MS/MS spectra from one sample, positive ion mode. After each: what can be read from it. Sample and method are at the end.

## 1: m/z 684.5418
[248.237, 22] <C17H30N+>,
[249.241, 7],
[250.250, 6],
[262.254, 100] <C18H32N+>,
[263.256, 22],
[280.262, 15],
[486.457, 6],
[504.475, 22],
[505.484, 7],
[666.529, 6] <C39H72NO7+ loss of H2O>
Call: A weak lead: HexCer 33:2;O2, C39H73NO8, [M+H]+. Eluted at 9.9 min.

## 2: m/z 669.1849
[175.039, 30] <C10H7O3+>,
[207.065, 100] <C11H11O4+>,
[208.067, 12],
[313.069, 6],
[343.080, 66] <C18H15O7+>,
[344.084, 13],
[445.114, 6] <C22H21O10+>,
[622.029, 51],
[623.029, 10],
[669.183, 7] <C33H33O15+ (precursor)>
Call: C33H33O15+; most likely C33H32O15 as [M+H]+. No structure assigned. Eluted at 4.7 min.
Possible structures for C33H32O15 [M+H]+ (probability): COc1cc(C=CC(=O)OC2C(c3c(O)c(OC)c(O)c4c(=O)cc(-c5ccc(O)cc5)oc34)OC(CO)C(O)C2O)cc(OC)c1O (in silico): 0.04; COc1cc(C=CC(=O)OCC2OC(c3c(O)c(OC)c(O)c4c(=O)cc(-c5ccc(O)cc5)oc34)C(O)C(O)C2O)cc(OC)c1O (in silico): 0.04; COc1cc(-c2cc(=O)c3c(O)cc(O)c(C4OC(CO)C(O)C(O)C4OC(=O)C=Cc4cc(OC)c(O)c(OC)c4)c3o2)ccc1O (in silico): 0.03; not listed: 0.89

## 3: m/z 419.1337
[346.068, 4],
[371.074, 7],
[374.065, 4],
[389.086, 100] <C19H17O9+ loss of C2H6>,
[390.090, 24],
[391.089, 5],
[403.103, 6] <C20H19O9+ loss of CH4>,
[404.109, 16] <C20H20O9+•>,
[405.115, 3],
[419.134, 26] <C21H23O9+ (precursor)>
Call: [M+H]+ of C21H22O9; a weak lead is 7-Hydroxy-3,3',4',5,6,8-hexamethoxyflavone, COc1ccc(-c2oc3c(OC)c(O)c(OC)c(OC)c3c(=O)c2OC)cc1OC or something close to it. Class: Flavonoids. Eluted at 5.4 min.
Possible structures for C21H22O9 [M+H]+ (probability): COc1ccc(-c2oc3c(OC)c(OC)c(OC)c(O)c3c(=O)c2OC)cc1OC: 0.30; Natsudaidain, COc1ccc(-c2oc3c(OC)c(OC)c(OC)c(OC)c3c(=O)c2O)cc1OC: 0.07; 7-Hydroxy-3,3',4',5,6,8-hexamethoxyflavone, COc1ccc(-c2oc3c(OC)c(O)c(OC)c(OC)c3c(=O)c2OC)cc1OC: 0.05; Gardenin A, COc1cc(-c2cc(=O)c3c(O)c(OC)c(OC)c(OC)c3o2)cc(OC)c1OC: 0.03; not listed: 0.55

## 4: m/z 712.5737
[262.253, 100] <C18H32N+>,
[263.255, 22],
[270.280, 5] <C17H36NO+>,
[276.269, 11] <C19H34N+>,
[280.265, 20],
[502.495, 5],
[514.499, 9] <C35H64NO+ loss of C6H14O7>,
[532.511, 23],
[533.513, 10],
[694.555, 9]
Call: A weak lead: HexCer 35:2;O2, C41H77NO8, [M+H]+. Eluted at 10.5 min.

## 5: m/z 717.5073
[115.077, 19],
[148.996, 13],
[451.370, 15],
[573.487, 26] <C37H65O4+ loss of C2H9O5P>,
[575.504, 74] <C37H67O4+ loss of C2H7O5P>,
[576.512, 25] <C37H68O4+•>,
[577.521, 100] <C37H69O4+ loss of C2H5O5P>,
[578.522, 37],
[579.516, 12],
[595.479, 15]
Call: Tentative composition C39H74O9P+. This scan alone may not settle the call. Eluted at 9.8 min.
Possible structures for C39H73O9P [M+H]+ (probability): Phosphatidyl ethanol, CCCCCCC=CCCCCCCCC(=O)OC(COC(=O)CCCCCCCC=CCCCCCCCC)COP(=O)(O)OCCO: 0.19; CCCCCCC=CCCCCCCCCCC(=O)OC(COC(=O)CCCCCCCC=CCCCCCC)COP(=O)(O)OCCO: 0.17; not listed: 0.64

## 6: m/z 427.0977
[367.076, 6],
[395.074, 100] <C19H16NaO8+ loss of CH4O>,
[396.028, 5],
[396.080, 22],
[397.076, 8],
[410.097, 36] <C20H19NaO8+•>,
[411.105, 5],
[425.122, 26]
Call: C20H20NaO9+; most likely C20H20O9 as [M+Na]+. No structure assigned. Eluted at 6.3 min.

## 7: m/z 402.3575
[283.263, 100] <C18H35O2+ loss of C5H13NO2>,
[284.267, 21],
[285.268, 4],
[373.096, 3],
[402.357, 10] <C23H48NO4+ (precursor)>
Call: Likely 2-hexadecanoyloxyethyl-bis(2-hydroxyethyl)-methylazanium, CCCCCCCCCCCCCCCC(=O)OCC[N+](C)(CCO)CCO or a close isomer (C23H48NO4, [M]+). Eluted at 7.4 min.
Possible structures (probability): 2-hexadecanoyloxyethyl-bis(2-hydroxyethyl)-methylazanium, CCCCCCCCCCCCCCCC(=O)OCC[N+](C)(CCO)CCO as [M]+: 0.70; 2-[2-[2-(methylamino)ethoxy]ethoxy]ethyl hexadecanoate, CCCCCCCCCCCCCCCC(=O)OCCOCCOCCNC as [M+H]+: 0.03; not listed: 0.27

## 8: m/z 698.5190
[250.254, 10],
[262.253, 100] <C18H32N+>,
[263.256, 22],
[280.264, 15] <C18H34NO+>,
[488.446, 7] <C32H58NO2+>,
[500.446, 17] <C33H58NO2+ loss of C6H14O7>,
[501.449, 8],
[518.459, 20],
[519.461, 8],
[680.508, 5] <C39H70NO8+ loss of H2O>
Call: A weak lead: HexCer 33:3;O3, C39H71NO9, [M+H]+. Eluted at 9.5 min.

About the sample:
Source given for the study: food metagenome
Instrument: maXis
Setting: solid material, frozen
Method: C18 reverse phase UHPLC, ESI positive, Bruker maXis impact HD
Extract: ethanol-water (19:1)
Food category: food_source_plant
Material: Grapefruit_raw
Dataset: GFOP - Food - Beverage - Data set 1
MassIVE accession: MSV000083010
